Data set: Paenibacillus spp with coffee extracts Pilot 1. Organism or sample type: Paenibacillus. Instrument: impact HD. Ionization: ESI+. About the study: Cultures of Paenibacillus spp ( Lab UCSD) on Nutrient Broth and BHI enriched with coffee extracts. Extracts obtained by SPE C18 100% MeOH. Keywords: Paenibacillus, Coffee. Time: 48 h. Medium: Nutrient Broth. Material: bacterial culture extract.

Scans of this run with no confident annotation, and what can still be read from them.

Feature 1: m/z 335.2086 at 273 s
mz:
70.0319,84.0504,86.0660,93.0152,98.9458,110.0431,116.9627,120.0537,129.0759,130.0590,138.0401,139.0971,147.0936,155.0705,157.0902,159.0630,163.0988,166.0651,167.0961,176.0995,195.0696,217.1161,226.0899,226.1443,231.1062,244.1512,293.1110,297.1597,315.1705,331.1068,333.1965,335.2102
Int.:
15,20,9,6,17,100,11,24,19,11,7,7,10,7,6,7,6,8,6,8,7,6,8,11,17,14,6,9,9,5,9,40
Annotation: Fragments with one fitting formula: 139.0971 C6H11N4+.

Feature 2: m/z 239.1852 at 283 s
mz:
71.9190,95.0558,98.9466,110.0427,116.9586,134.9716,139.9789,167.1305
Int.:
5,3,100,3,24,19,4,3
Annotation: Reads as inorganic or metal-containing ion. (p = 0.80)

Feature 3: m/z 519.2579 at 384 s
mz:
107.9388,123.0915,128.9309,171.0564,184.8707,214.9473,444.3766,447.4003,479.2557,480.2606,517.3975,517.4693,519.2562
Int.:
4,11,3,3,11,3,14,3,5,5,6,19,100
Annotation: Ion formula probably C27H34F3N4O3+. This scan alone may not settle the call.

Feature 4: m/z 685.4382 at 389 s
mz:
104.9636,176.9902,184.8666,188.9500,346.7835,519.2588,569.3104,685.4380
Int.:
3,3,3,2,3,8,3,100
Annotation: Ion formula C42H63NaO4P+; adduct and structure open. Another ion of the same compound would help confirm this.

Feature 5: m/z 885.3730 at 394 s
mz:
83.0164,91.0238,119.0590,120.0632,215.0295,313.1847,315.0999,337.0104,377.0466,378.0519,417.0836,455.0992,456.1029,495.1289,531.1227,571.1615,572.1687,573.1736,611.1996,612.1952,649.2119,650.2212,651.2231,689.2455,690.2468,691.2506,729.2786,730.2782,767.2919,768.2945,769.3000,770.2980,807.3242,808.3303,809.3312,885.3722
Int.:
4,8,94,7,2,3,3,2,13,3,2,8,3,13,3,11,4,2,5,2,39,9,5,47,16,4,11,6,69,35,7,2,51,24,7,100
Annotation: Ion formula probably C42H61O20+. Another ion of the same compound would help confirm this.

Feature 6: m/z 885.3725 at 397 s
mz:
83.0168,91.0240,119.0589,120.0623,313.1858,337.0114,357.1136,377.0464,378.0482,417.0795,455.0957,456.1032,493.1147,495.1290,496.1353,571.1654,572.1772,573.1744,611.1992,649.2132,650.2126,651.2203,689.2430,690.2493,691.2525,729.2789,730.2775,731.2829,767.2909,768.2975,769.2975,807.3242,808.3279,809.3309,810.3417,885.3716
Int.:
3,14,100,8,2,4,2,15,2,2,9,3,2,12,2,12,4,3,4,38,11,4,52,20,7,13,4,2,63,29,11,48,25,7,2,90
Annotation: Ion formula probably C42H61O20+. Another ion of the same compound would help confirm this.

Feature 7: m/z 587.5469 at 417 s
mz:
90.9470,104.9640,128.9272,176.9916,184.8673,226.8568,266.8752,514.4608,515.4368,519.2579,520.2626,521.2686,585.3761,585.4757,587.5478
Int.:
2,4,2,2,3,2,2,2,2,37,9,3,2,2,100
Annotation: Reads as inorganic or metal-containing ion. This scan alone may not settle the call. (p = 0.78)

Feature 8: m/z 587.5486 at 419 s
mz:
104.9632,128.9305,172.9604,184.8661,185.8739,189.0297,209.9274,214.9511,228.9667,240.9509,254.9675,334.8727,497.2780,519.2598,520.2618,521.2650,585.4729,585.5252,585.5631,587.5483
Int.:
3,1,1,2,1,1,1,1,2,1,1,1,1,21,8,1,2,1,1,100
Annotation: Reads as inorganic or metal-containing ion. This scan alone may not settle the call. (p = 0.78)
